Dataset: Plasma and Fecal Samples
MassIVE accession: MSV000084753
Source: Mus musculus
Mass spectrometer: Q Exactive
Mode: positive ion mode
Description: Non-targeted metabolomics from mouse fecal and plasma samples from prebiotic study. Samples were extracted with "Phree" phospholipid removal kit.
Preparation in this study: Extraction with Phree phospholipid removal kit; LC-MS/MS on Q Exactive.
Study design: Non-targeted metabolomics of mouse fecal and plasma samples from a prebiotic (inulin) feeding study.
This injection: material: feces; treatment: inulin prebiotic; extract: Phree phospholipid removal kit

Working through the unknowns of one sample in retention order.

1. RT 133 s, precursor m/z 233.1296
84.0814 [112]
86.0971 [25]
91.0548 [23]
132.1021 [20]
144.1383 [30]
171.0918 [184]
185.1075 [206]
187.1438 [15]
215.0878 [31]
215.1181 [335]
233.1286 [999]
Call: Candidate ion formulas, none certain: C13H17N2O2+ 0.76. The first would be C13H16N2O2 as [M+H]+. Assuming C13H17N2O2+: peaks explained: 215.1181 C13H15N2O+, 185.1075 C12H13N2+, 171.0918 C11H11N2+, 91.0548 C7H7+, 86.0971 C5H12N+, 84.0814 C5H10N+. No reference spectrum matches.

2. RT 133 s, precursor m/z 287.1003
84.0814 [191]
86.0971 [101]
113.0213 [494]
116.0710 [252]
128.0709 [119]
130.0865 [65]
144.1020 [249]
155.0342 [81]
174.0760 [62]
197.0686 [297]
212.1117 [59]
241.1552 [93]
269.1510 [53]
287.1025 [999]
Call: Tentative composition C13H16N2NaO4+.
Peaks:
  84.0814 C5H10N+
  86.0971 C5H12N+
  113.0213 C3H6NaO3+ loss of C10H10N2O
  116.0710 C5H10NO2+ loss of C8H6NNaO2
  128.0709 C6H10NO2+ loss of C7H6NNaO2
  130.0865 C6H12NO2+ loss of C7H4NNaO2
  144.1020 C7H14NO2+ loss of C6H2NNaO2
  155.0342 C7H7O4+ loss of C6H9N2Na
  174.0760 C7H12NO4+ loss of C6H4NNa
  197.0686 C10H10N2NaO+ loss of C3H6O3
  287.1025 C13H16N2NaO4+ precursor

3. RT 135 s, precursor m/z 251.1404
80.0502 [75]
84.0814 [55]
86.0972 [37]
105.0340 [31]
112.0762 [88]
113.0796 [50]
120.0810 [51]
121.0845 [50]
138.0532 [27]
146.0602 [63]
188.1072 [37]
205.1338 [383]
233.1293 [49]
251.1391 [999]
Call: Mass differences fit H2O to 233.1293. Candidate ion formulas, none certain: C13H19N2O3+ 0.74. The first would be C13H18N2O3 as [M+H]+. Assuming C13H19N2O3+: assigned ions: 233.1293 C13H17N2O2+, 205.1338 C12H17N2O+, 188.1072 C12H14NO+, 146.0602 C9H8NO+, 120.0810 C8H10N+, 112.0762 C6H10NO+, 105.0340 C7H5O+, 86.0972 C5H12N+, 84.0814 C5H10N+, 80.0502 C5H6N+. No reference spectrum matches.
